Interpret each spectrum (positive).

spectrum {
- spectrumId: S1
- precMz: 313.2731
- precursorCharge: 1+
[81.0703]=0.729 "C6H9+";
[83.0860]=0.558 "C6H11+";
[85.1016]=0.568 "C6H13+";
[95.0859]=1.000 "C7H11+";
[97.1015]=0.374 "C7H13+";
[105.0699]=0.271 "C8H9+";
[107.0856]=0.342 "C8H11+";
[109.1013]=0.863 "C8H13+";
[111.1171]=0.253 "C8H15+";
[119.0856]=0.378 "C9H11+";
[121.1013]=0.519 "C9H13+";
[123.1169]=0.472 "C9H15+";
[131.0853]=0.278 "C10H11+";
[133.1012]=0.428 "C10H13+";
[135.1167]=0.556 "C10H15+";
[137.1322]=0.205 "C10H17+";
[145.1010]=0.558 "C11H13+";
[147.1165]=0.493 "C11H15+";
[149.1323]=0.418 "C11H17+";
[159.1166]=0.892 "C12H15+";
[161.1322]=0.464 "C12H17+";
[163.1479]=0.230 "C12H19+";
[173.1323]=0.654;
[175.1481]=0.243;
[187.1477]=0.913;
[189.1635]=0.221;
[201.1635]=0.945;
[203.1792]=0.382;
[205.1954]=0.321;
[215.1792]=0.299 "C16H23+ (loss of C3H14O3)";
[217.1947]=0.399 "C16H25+ (loss of C3H12O3)";
[229.1942]=0.256;
[231.2105]=0.267 "C17H27+ (loss of C2H10O3)";
[257.2269]=0.204;
[257.2534]=0.213;
[271.2248]=0.692
}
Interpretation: Ion formula probably C19H37O3+. Estimated probability 0.82. The spectrum may be mixed. RT = 18.7 min CE 25.

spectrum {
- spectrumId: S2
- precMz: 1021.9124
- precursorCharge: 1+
[81.0703]=0.007 "C6H9+";
[83.0859]=0.006 "C6H11+";
[95.0858]=0.012 "C7H11+";
[97.1015]=0.009 "C7H13+";
[109.1014]=0.007 "C8H13+";
[265.2519]=0.006 "C18H33O+";
[603.5327]=0.021 "C37H72NaO4+";
[605.5493]=0.006;
[625.5151]=0.040 "C39H70NaO4+";
[627.5311]=0.008 "C39H72NaO4+";
[631.5655]=0.008;
[653.5462]=0.019;
[689.6395]=0.010;
[711.6244]=0.017;
[717.6745]=0.040;
[737.6347]=0.006;
[739.6559]=0.064 "C47H88NaO4+";
[1021.9106]=1.000 "precursor"
}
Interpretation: Likely formula C65H122O6 ([M+Na]+, ion C65H122NaO6+). A better scan would help confirm this. Estimated probability 0.90. RT = 18.7 min CE 25.

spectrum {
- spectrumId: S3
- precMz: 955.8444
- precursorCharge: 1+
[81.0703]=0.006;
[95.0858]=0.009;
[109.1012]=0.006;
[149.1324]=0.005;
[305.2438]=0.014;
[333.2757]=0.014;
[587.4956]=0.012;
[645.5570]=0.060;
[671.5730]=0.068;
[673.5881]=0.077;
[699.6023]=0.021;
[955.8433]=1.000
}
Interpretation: Small ions: 149.1324 C11H17+, 109.1012 C8H13+, 95.0858 C7H11+, 81.0703 C6H9+. No formula scored well. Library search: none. RT = 18.7 min CE 25.

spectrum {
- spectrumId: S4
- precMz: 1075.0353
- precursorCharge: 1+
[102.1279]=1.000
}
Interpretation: Ion formula probably C69H136NO6+. Estimated probability 0.72. RT = 18.7 min CE 25.

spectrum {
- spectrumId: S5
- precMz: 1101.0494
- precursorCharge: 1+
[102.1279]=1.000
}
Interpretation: Ion formula probably C71H138NO6+. Estimated probability 0.77. RT = 18.7 min CE 25.

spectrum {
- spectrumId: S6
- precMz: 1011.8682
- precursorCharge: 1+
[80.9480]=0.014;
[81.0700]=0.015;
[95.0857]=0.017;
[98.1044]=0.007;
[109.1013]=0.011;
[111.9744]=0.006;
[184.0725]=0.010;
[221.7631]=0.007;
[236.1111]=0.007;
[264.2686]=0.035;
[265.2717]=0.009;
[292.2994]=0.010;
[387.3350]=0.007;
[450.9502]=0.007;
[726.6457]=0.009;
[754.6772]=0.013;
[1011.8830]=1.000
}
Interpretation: The ion is C63H120KO6+. This ion alone may not settle the call. RT = 18.7 min CE 25.

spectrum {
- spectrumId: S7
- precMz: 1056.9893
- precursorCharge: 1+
[81.0702]=0.212 "C6H9+";
[82.9453]=0.058;
[83.0859]=0.240 "C6H11+";
[85.1017]=0.049 "C6H13+";
[95.0858]=0.318 "C7H11+";
[97.1014]=0.238 "C7H13+";
[109.1013]=0.205 "C8H13+";
[111.1170]=0.133 "C8H15+";
[121.1011]=0.112 "C9H13+";
[123.1169]=0.123 "C9H15+";
[125.1327]=0.048 "C9H17+";
[135.1167]=0.127 "C10H15+";
[137.1323]=0.057 "C10H17+";
[149.1322]=0.080 "C11H17+";
[265.2516]=0.109;
[321.3144]=0.045;
[377.3776]=0.050 "C26H49O+";
[603.5312]=0.074;
[617.5491]=0.086 "C40H73O4+";
[631.5651]=0.255 "C41H75O4+";
[645.5806]=0.593 "C42H77O4+";
[647.6010]=0.056;
[659.5961]=0.448 "C43H79O4+";
[673.6116]=0.455 "C44H81O4+";
[675.6282]=0.079 "C44H83O4+";
[687.6275]=0.208 "C45H83O4+";
[701.6427]=0.461 "C46H85O4+";
[703.6574]=0.055;
[715.6586]=0.383 "C47H87O4+";
[729.6735]=0.422;
[743.6876]=0.226;
[757.7054]=1.000 "C50H93O4+";
[771.7205]=0.102;
[783.7219]=0.063 "C52H95O4+";
[785.7369]=0.059 "C52H97O4+";
[996.8953]=0.115
}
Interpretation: Ion formula probably C68H130NO6+. RT = 18.7 min CE 25.

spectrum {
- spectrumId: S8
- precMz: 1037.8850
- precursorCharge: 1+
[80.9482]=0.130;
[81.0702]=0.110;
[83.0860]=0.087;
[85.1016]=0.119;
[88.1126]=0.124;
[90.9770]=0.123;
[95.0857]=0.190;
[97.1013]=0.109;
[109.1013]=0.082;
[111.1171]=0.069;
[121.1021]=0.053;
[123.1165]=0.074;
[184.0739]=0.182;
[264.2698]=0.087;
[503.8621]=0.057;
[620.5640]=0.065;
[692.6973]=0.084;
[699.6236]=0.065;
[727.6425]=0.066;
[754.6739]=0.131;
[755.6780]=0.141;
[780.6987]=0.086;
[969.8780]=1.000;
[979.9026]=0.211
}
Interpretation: Ion formula probably C65H122KO6+. This ion alone may not settle the call. RT = 18.7 min CE 25.

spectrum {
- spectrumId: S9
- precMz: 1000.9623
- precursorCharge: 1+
[81.0703]=0.237 "C6H9+";
[83.0859]=0.391 "C6H11+";
[85.1015]=0.331 "C6H13+";
[95.0858]=0.273 "C7H11+";
[97.1014]=0.472 "C7H13+";
[99.1168]=0.069 "C7H15+";
[109.1013]=0.188 "C8H13+";
[111.1170]=0.295 "C8H15+";
[121.1014]=0.102 "C9H13+";
[123.1167]=0.117 "C9H15+";
[125.1324]=0.102 "C9H17+";
[135.1171]=0.113 "C10H15+";
[137.1320]=0.088 "C10H17+";
[149.1322]=0.066 "C11H17+";
[213.9832]=0.048;
[265.2522]=0.075 "C18H33O+";
[307.2994]=0.063 "C21H39O+";
[589.5541]=0.584 "C39H73O3+";
[591.5717]=0.083 "C39H75O3+";
[603.5312]=0.113;
[604.5350]=0.050;
[617.5869]=0.260 "C41H77O3+";
[645.6181]=0.047 "C43H81O3+";
[647.6321]=0.364;
[673.6486]=0.135 "C45H85O3+";
[675.6620]=0.063;
[687.6276]=0.079 "C45H83O4+";
[701.6783]=1.000;
[713.6376]=0.043;
[715.6578]=0.356;
[716.6621]=0.104;
[717.6706]=0.152;
[718.6782]=0.129;
[727.6929]=0.082;
[741.6754]=0.123;
[743.6857]=0.081
}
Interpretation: Ion formula probably C65H126NO5+. This ion alone may not settle the call. Estimated probability 0.61. RT = 18.7 min CE 25.

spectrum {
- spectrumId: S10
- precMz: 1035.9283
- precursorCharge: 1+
[81.0705]=0.008 "C6H9+";
[83.0861]=0.007 "C6H11+";
[85.1017]=0.006 "C6H13+";
[88.1125]=0.009;
[95.0857]=0.009 "C7H11+";
[97.1016]=0.008 "C7H13+";
[109.1014]=0.007 "C8H13+";
[617.5479]=0.009 "C38H74NaO4+";
[625.5169]=0.007 "C39H70NaO4+";
[631.5687]=0.006 "C41H75O4+";
[639.5318]=0.018 "C40H72NaO4+";
[641.5511]=0.005 "C42H73O4+";
[653.5449]=0.015;
[667.5605]=0.010;
[703.6617]=0.009 "C46H87O4+";
[717.6722]=0.007 "C45H90NaO4+";
[725.6432]=0.016;
[731.6857]=0.018;
[739.6567]=0.013 "C47H88NaO4+";
[753.6702]=0.038;
[1035.9259]=1.000 "precursor"
}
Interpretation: The ion is C66H124NaO6+. Class: Glycerolipids. This ion alone may not settle the call. Estimated probability 0.97. RT = 18.8 min CE 25.

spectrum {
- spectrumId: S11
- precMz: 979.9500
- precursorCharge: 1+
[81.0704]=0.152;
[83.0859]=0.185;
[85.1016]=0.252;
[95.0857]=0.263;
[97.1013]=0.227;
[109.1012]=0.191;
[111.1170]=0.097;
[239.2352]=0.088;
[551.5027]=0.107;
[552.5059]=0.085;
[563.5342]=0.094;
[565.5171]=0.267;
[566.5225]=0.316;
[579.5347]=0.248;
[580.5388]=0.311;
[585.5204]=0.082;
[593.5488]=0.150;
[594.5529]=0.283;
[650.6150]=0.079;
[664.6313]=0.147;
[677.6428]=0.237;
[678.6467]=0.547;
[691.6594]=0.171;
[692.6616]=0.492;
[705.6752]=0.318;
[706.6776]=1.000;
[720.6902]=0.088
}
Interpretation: Small ions: 111.1170 C8H15+, 109.1012 C8H13+, 97.1013 C7H13+, 95.0857 C7H11+, 85.1016 C6H13+, 83.0859 C6H11+, 81.0704 C6H9+. No formula scored well. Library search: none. The spectrum may be mixed. RT = 18.8 min CE 25.

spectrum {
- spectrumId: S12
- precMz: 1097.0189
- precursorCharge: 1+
[81.0703]=0.214 "C6H9+";
[82.9450]=0.041;
[83.0860]=0.171 "C6H11+";
[85.1013]=0.031;
[93.0701]=0.036;
[95.0858]=0.280 "C7H11+";
[97.1014]=0.199 "C7H13+";
[107.0854]=0.045 "C8H11+";
[109.1013]=0.199 "C8H13+";
[111.1168]=0.098 "C8H15+";
[121.1014]=0.111 "C9H13+";
[123.1170]=0.113 "C9H15+";
[125.1323]=0.037;
[135.1169]=0.106 "C10H15+";
[137.1322]=0.056 "C10H17+";
[149.1324]=0.059 "C11H17+";
[213.7596]=0.035;
[247.2413]=0.048 "C18H31+";
[265.2522]=0.117 "C18H33O+";
[347.3285]=0.052;
[349.3463]=0.087 "C24H45O+";
[375.3611]=0.052;
[377.3789]=0.078 "C26H49O+";
[659.5946]=0.039;
[685.6116]=0.767 "C45H81O4+";
[687.6274]=0.843 "C45H83O4+";
[713.6431]=0.788 "C47H85O4+";
[715.6583]=0.700 "C47H87O4+";
[741.6728]=0.077;
[743.6917]=0.075 "C49H91O4+";
[769.7023]=0.086;
[797.7368]=1.000 "C53H97O4+";
[825.7604]=0.043;
[1011.9048]=0.032;
[1097.0322]=0.105 "precursor"
}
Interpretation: Likely formula C71H130O6 ([M+NH4]+, ion C71H134NO6+). Estimated probability 0.89. RT = 18.8 min CE 25.

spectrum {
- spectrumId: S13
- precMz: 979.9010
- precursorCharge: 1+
[81.0702]=0.011 "C6H9+";
[83.0859]=0.014 "C6H11+";
[85.1016]=0.015 "C6H13+";
[95.0858]=0.020 "C7H11+";
[97.1014]=0.016 "C7H13+";
[109.1013]=0.013 "C8H13+";
[111.1170]=0.007 "C8H15+";
[123.1167]=0.007 "C9H15+";
[239.2370]=0.005 "C16H31O+";
[563.5389]=0.008;
[565.5175]=0.019 "C34H70NaO4+";
[566.5223]=0.023;
[579.5345]=0.016;
[580.5373]=0.025;
[585.5227]=0.005;
[593.5487]=0.011 "C36H74NaO4+";
[594.5540]=0.018;
[664.6312]=0.008;
[677.6424]=0.017 "C42H86NaO4+";
[678.6465]=0.039;
[691.6584]=0.011;
[692.6623]=0.029;
[705.6741]=0.023;
[706.6772]=0.064;
[720.6929]=0.006;
[979.9001]=1.000 "precursor"
}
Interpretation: Ion formula probably C63H120NaO5+. This ion alone may not settle the call. Estimated probability 0.76. RT = 18.8 min CE 25.

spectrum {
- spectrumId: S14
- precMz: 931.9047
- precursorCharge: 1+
[81.0703]=0.181 "C6H9+";
[83.0860]=0.360 "C6H11+";
[85.1016]=0.853 "C6H13+";
[95.0858]=0.240 "C7H11+";
[97.1014]=0.418 "C7H13+";
[99.1172]=0.142 "C7H15+";
[109.1012]=0.164 "C8H13+";
[111.1169]=0.208 "C8H15+";
[113.1324]=0.070 "C8H17+";
[121.1013]=0.088 "C9H13+";
[123.1173]=0.082 "C9H15+";
[125.1322]=0.086 "C9H17+";
[127.1483]=0.050 "C9H19+";
[135.1168]=0.071 "C10H15+";
[137.1327]=0.042 "C10H17+";
[141.1634]=0.038;
[155.1796]=0.046 "C11H23+";
[239.2375]=0.042 "C16H31O+";
[257.2475]=0.078 "C16H33O2+";
[265.2523]=0.054 "C18H33O+";
[369.3726]=0.173 "C24H49O2+";
[537.5233]=0.260 "C35H69O3+";
[563.5395]=0.350 "C37H71O3+";
[565.5548]=0.218 "C37H73O3+";
[577.5137]=0.048;
[603.5335]=0.143;
[604.5381]=0.288;
[605.5463]=0.040;
[631.5653]=0.246;
[632.5676]=0.475;
[633.5828]=0.046 "C41H77O4+";
[649.6502]=0.199 "C43H85O3+";
[661.6127]=0.138 "C43H81O4+";
[663.6269]=0.173;
[675.6642]=1.000 "C45H87O3+";
[689.6443]=0.220 "C45H85O4+"
}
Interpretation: Ion formula probably C61H119O5+. Estimated probability 0.51. RT = 18.8 min CE 25.

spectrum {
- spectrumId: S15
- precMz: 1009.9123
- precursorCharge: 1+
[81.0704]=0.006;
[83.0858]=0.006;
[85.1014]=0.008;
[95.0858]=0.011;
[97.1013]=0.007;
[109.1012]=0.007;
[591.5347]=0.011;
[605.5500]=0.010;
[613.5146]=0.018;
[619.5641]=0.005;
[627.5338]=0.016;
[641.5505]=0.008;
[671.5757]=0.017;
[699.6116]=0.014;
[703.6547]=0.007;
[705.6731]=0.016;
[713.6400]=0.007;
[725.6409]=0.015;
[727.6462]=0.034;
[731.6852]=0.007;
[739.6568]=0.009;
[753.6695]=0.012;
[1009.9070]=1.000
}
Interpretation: Small ions: 109.1012 C8H13+, 97.1013 C7H13+, 95.0858 C7H11+, 85.1014 C6H13+, 83.0858 C6H11+, 81.0704 C6H9+. No formula scored well. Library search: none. RT = 18.8 min CE 25.

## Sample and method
Organism: Homo sapiens
Acquired on: ABI Sciex 6600 TripleTOF
Run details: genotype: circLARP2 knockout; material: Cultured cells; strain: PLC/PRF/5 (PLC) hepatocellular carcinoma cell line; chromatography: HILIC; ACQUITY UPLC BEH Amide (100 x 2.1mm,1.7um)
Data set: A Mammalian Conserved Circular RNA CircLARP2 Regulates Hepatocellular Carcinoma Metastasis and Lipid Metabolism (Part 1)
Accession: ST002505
